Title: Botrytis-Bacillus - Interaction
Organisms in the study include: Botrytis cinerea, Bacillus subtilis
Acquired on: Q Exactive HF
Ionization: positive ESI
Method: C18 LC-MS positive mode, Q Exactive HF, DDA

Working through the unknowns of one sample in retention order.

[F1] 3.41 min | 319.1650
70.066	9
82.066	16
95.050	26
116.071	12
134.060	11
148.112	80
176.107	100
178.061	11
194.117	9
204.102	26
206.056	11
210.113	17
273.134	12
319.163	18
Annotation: Candidate ion formulas, none certain: C17H23N2O4+, score 0.62. If C17H23N2O4+: fragment formulas: 210.113 C11H16NO3+, 204.102 C12H14NO2+, 194.117 C11H16NO2+, 176.107 C11H14NO+, 148.112 C10H14N+, 134.060 C8H8NO+, 116.071 C5H10NO2+, 95.050 C6H7O+, 82.066 C5H8N+, 70.066 C4H8N+.

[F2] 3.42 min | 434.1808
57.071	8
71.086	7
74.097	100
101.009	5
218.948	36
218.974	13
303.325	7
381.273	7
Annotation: Fragments with one fitting formula: 74.097 C4H12N+, 71.086 C5H11+.

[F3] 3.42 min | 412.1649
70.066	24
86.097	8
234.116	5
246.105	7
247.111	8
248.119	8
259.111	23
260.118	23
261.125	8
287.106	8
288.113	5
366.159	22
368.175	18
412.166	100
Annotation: Precursor loses CO2 to 368.175. Fragments with one fitting formula: 86.097 C5H12N+. Often a marker: 86.097 (leucine or isoleucine immonium); isomers are possible.

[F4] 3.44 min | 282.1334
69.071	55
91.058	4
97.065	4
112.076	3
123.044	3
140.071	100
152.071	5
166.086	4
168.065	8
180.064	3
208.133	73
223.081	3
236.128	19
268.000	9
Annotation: Ion C14H20NO5+, likely [M+H]+ of C14H19NO5; structure open. Class: Carboxylic acids and derivatives. Estimated probability 0.89.
Chance of each structure for C14H19NO5 [M+H]+: CCC(C)C(C(=O)O)N1C(=O)C2C3CCC(O3)C2C1=O (0.18); CC(C)CC(C(=O)O)N1C(=O)C2C3CCC(O3)C2C1=O (0.06); other (0.76)
Assigned peaks: m/z 69.071 C5H9+; m/z 140.071 C7H10NO2+; m/z 152.071 C8H10NO2+; m/z 166.086 C9H12NO2+; m/z 168.065 C8H10NO3+; m/z 208.133 C12H18NO2+; m/z 236.128 C13H18NO3+

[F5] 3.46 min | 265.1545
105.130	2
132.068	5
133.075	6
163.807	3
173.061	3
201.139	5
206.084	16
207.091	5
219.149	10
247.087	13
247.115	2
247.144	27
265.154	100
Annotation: Tentative composition C14H21N2O3+. The call may need more than this one scan. Estimated probability 0.82.
Chance of each structure for C14H20N2O3 [M+H]+: COc1ccc(C=CC(=O)NCCCCN)cc1O (0.48); Feruloylputrescine, COc1cc(C=CC(=O)NCCCCN)ccc1O (0.11); other (0.41)
Assigned peaks: m/z 132.068 C8H8N2+•; m/z 133.075 C8H9N2+; m/z 173.061 C11H9O2+; m/z 201.139 C13H17N2+; m/z 219.149 C13H19N2O+; m/z 247.144 C14H19N2O2+; m/z 265.154 C14H21N2O3+ (precursor)

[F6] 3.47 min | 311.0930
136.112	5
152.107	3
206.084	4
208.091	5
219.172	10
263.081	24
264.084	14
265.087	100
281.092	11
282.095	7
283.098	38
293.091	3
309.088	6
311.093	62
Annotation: Tentative composition C18H15O5+. Estimated probability 0.64.
Assigned peaks: m/z 265.087 C17H13O3+; m/z 283.098 C17H15O4+

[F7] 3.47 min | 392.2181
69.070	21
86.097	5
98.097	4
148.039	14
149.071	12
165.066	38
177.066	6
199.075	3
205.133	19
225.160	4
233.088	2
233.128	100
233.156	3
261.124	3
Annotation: Tentative composition C20H30N3O5+. Class: Carboxylic acids and derivatives. Estimated probability 0.77.
Assigned peaks: m/z 69.070 C5H9+; m/z 86.097 C5H12N+; m/z 98.097 C6H12N+; m/z 148.039 C8H6NO2+; m/z 149.071 C8H9N2O+; m/z 165.066 C8H9N2O2+; m/z 177.066 C9H9N2O2+; m/z 233.128 C13H17N2O2+

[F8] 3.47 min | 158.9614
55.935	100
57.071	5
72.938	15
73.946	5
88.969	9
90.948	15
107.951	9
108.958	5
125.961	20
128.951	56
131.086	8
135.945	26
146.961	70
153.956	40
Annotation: Reads as inorganic or metal-containing ion. Estimated probability 0.80.

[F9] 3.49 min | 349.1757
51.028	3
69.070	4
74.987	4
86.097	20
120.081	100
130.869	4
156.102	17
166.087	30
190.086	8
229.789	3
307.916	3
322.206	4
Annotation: Ion C18H25N2O5+, likely [M+H]+ of C18H24N2O5; structure open. Class: Carboxylic acids and derivatives. Estimated probability 0.89.
Assigned peaks: m/z 86.097 C5H12N+; m/z 120.081 C8H10N+; m/z 156.102 C8H14NO2+; m/z 166.087 C9H12NO2+; m/z 190.086 C11H12NO2+

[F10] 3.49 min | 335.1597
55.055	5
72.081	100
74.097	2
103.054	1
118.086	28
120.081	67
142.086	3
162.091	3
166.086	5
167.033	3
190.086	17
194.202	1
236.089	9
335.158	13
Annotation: Tentative composition C17H23N2O5+. Estimated probability 0.66.
Assigned peaks: m/z 55.055 C4H7+; m/z 72.081 C4H10N+; m/z 118.086 C5H12NO2+; m/z 120.081 C8H10N+; m/z 166.086 C9H12NO2+; m/z 190.086 C11H12NO2+; m/z 335.158 C17H23N2O5+ (precursor)

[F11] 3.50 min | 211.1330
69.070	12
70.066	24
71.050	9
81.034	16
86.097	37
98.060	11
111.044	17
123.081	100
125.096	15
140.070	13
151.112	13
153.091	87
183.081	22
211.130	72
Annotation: Precursor loses C2H4O2 to 151.112. Fragments with one fitting formula: 151.112 C10H15O+, 125.096 C8H13O+, 123.081 C8H11O+, 111.044 C6H7O2+, 86.097 C5H12N+, 81.034 C5H5O+, 71.050 C4H7O+, 69.070 C5H9+. Often a marker: 86.097 (leucine or isoleucine immonium); isomers are possible.

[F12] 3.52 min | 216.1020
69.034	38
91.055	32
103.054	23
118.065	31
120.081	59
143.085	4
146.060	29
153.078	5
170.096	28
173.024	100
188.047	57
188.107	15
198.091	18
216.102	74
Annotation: Tentative composition C13H14NO2+. Estimated probability 0.64.
Assigned peaks: m/z 69.034 C4H5O+; m/z 91.055 C7H7+; m/z 103.054 C8H7+; m/z 118.065 C8H8N+; m/z 120.081 C8H10N+; m/z 143.085 C11H11+; m/z 146.060 C9H8NO+; m/z 170.096 C12H12N+; m/z 188.107 C12H14NO+; m/z 198.091 C13H12NO+; m/z 216.102 C13H14NO2+ (precursor)

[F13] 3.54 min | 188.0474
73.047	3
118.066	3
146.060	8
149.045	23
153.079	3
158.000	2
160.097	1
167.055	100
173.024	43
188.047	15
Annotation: Reads as siloxane background ion. Estimated probability 0.95.

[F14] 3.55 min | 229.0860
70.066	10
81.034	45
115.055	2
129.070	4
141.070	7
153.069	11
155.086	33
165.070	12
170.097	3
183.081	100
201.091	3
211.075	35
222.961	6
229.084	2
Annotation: Ion C14H13O3+, likely [M+H]+ of C14H12O3; structure open. Estimated probability 0.89.
Assigned peaks: m/z 81.034 C5H5O+; m/z 141.070 C11H9+; m/z 153.069 C12H9+; m/z 155.086 C12H11+; m/z 165.070 C13H9+; m/z 183.081 C13H11O+

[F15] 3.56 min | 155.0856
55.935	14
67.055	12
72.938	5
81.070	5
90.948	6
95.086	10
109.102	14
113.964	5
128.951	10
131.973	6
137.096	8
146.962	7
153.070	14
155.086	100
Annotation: Ion formula C12H11+; adduct and structure open. May be an in-source fragment.

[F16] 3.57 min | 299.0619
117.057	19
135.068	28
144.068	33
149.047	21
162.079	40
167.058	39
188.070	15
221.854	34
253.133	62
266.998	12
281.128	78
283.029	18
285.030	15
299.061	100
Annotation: Not annotated.

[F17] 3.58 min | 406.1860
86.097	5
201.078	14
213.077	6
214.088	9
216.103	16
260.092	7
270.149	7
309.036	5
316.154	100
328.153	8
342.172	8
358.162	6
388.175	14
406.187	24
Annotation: Ion C21H28NO7+, likely [M+H]+ of C21H27NO7; structure open. Estimated probability 0.74.
Assigned peaks: m/z 86.097 C5H12N+; m/z 201.078 C12H11NO2+•; m/z 260.092 C14H14NO4+; m/z 270.149 C17H20NO2+; m/z 316.154 C18H22NO4+; m/z 406.187 C21H28NO7+ (precursor)

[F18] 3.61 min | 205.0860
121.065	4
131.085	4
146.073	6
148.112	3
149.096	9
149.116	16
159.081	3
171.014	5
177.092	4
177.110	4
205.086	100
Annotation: Tentative composition C12H13O3+. Estimated probability 0.80.
Chance of each structure for C12H12O3 [M+H]+: 4-hydroxy-3,6,7-trimethylchromen-2-one, Cc1cc2oc(=O)c(C)c(O)c2cc1C (0.20); 7-ethyl-5-hydroxy-4-methylchromen-2-one, CCc1cc(O)c2c(C)cc(=O)oc2c1 (0.05); 7-hydroxy-3,4,6-trimethylchromen-2-one, Cc1cc2c(C)c(C)c(=O)oc2cc1O (0.03); other (0.72)
Assigned peaks: m/z 121.065 C8H9O+; m/z 131.085 C10H11+; m/z 146.073 C10H10O+•; m/z 149.096 C10H13O+; m/z 159.081 C11H11O+; m/z 177.092 C11H13O2+; m/z 205.086 C12H13O3+ (precursor)

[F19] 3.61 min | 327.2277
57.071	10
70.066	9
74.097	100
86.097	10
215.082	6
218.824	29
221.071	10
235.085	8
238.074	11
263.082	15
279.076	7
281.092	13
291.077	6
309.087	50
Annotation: Fragments with one fitting formula: 86.097 C5H12N+, 74.097 C4H12N+, 70.066 C4H8N+.

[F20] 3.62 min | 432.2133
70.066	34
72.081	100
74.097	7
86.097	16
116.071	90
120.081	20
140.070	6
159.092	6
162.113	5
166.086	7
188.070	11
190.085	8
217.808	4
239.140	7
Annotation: Tentative composition C22H30N3O6+. Estimated probability 0.51.
Assigned peaks: m/z 70.066 C4H8N+; m/z 72.081 C4H10N+; m/z 74.097 C4H12N+; m/z 86.097 C5H12N+; m/z 116.071 C5H10NO2+; m/z 120.081 C8H10N+; m/z 159.092 C10H11N2+; m/z 162.113 C7H16NO3+; m/z 166.086 C9H12NO2+; m/z 239.140 C12H19N2O3+

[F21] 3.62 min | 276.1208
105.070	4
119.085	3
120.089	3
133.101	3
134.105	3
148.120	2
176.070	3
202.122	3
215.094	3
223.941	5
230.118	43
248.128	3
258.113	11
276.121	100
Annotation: Tentative composition C13H19NNaO4+. This ion alone may not settle the call.

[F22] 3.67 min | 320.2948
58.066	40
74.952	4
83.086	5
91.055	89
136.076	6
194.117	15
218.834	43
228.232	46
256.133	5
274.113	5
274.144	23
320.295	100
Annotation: Ion C21H38NO+, likely [M]+ of C21H38NO; structure open. Class: Benzene and substituted derivatives. A better scan would help confirm this. Estimated probability 0.89.
Chance of each structure for C21H38NO [M]+: benzyl-(2-hydroxydodecyl)-dimethylazanium, CCCCCCCCCCC(O)C[N+](C)(C)Cc1ccccc1 (0.30); benzyl-(11-hydroxydodecyl)-dimethylazanium, CC(O)CCCCCCCCCC[N+](C)(C)Cc1ccccc1 (0.10); benzyl-(12-hydroxydodecyl)-dimethylazanium, C[N+](C)(CCCCCCCCCCCCO)Cc1ccccc1 (0.04); benzyl-(7-hydroxydodecyl)-dimethylazanium, CCCCCC(O)CCCCCC[N+](C)(C)Cc1ccccc1 (0.04); other (0.52)
Assigned peaks: m/z 58.066 C3H8N+; m/z 83.086 C6H11+; m/z 91.055 C7H7+; m/z 136.076 C8H10NO+; m/z 228.232 C14H30NO+; m/z 320.295 C21H38NO+ (precursor)

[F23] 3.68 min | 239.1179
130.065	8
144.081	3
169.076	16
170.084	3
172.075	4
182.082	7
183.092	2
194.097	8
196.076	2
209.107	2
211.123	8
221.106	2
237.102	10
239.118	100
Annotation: Ion C15H15N2O+, likely [M+H]+ of C15H14N2O; structure open. Estimated probability 0.75.
Chance of each structure for C15H14N2O [M+H]+: C=C1CC2c3[nH]c4ccccc4c3CCN2C1=O (0.08); 4,6,7,12-tetrahydro-3H-indolo[2,3-a]quinolizin-2-one, O=C1C=C2c3[nH]c4ccccc4c3CCN2CC1 (0.03); O=C1CCCC2c3nc4ccccc4cc3CN12 (in silico) (0.03); other (0.86)
Assigned peaks: m/z 130.065 C9H8N+; m/z 144.081 C10H10N+; m/z 169.076 C11H9N2+; m/z 170.084 C11H10N2+•; m/z 172.075 C11H10NO+; m/z 183.092 C12H11N2+; m/z 194.097 C14H12N+; m/z 196.076 C13H10NO+; m/z 209.107 C14H13N2+; m/z 211.123 C14H15N2+; m/z 239.118 C15H15N2O+ (precursor)

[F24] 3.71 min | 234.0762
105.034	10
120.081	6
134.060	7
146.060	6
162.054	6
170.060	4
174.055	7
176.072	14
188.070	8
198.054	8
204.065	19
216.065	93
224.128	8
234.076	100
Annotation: Ion C12H12NO4+, likely [M+H]+ of C12H11NO4; structure open. Estimated probability 0.85.
Assigned peaks: m/z 105.034 C7H5O+; m/z 120.081 C8H10N+; m/z 134.060 C8H8NO+; m/z 146.060 C9H8NO+; m/z 162.054 C9H8NO2+; m/z 170.060 C11H8NO+; m/z 174.055 C10H8NO2+; m/z 176.072 C10H10NO2+; m/z 188.070 C11H10NO2+; m/z 204.065 C11H10NO3+; m/z 216.065 C12H10NO3+; m/z 234.076 C12H12NO4+ (precursor)

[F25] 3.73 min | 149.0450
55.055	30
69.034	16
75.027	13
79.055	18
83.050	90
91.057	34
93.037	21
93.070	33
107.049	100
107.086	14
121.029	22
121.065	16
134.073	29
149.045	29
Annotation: Tentative composition C5H9O5+. Much of the strong signal is not assigned to this ion.

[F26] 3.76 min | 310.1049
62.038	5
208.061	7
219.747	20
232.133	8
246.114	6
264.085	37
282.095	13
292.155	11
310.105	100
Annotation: Ion formula C16H17NNaO4+; adduct and structure open. This ion alone may not settle the call.

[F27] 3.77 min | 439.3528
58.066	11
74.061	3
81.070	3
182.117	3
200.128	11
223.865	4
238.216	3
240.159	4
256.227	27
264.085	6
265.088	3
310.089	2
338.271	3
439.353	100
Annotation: Tentatively CC1(C)CC2(CC(C)(C)N1)OC1(CCCCCCCCCCC1)N(CC(O)CO)C2=O (C25H46N2O4, [M+H]+). Class: Azaspirodecane derivatives. Estimated probability 0.59.
Chance of each structure for C25H46N2O4 [M+H]+: CC1(C)CC2(CC(C)(C)N1)OC1(CCCCCCCCCCC1)N(CC(O)CO)C2=O (0.59); other (0.41)
Assigned peaks: m/z 58.066 C3H8N+; m/z 74.061 C3H8NO+; m/z 81.070 C6H9+; m/z 182.117 C10H16NO2+; m/z 200.128 C10H18NO3+; m/z 256.227 C15H30NO2+; m/z 338.271 C20H36NO3+; m/z 439.353 C25H47N2O4+ (precursor)

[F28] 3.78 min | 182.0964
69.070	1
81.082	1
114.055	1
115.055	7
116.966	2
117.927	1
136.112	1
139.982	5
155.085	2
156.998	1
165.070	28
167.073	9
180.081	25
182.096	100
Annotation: Ion formula C13H12N+; adduct and structure open.

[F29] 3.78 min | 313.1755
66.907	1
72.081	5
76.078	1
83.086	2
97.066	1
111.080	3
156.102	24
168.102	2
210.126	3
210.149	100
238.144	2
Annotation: Tentative composition C15H25N2O5+. This ion alone may not settle the call. Estimated probability 0.60.
Assigned peaks: m/z 72.081 C4H10N+; m/z 156.102 C8H14NO2+; m/z 210.149 C12H20NO2+
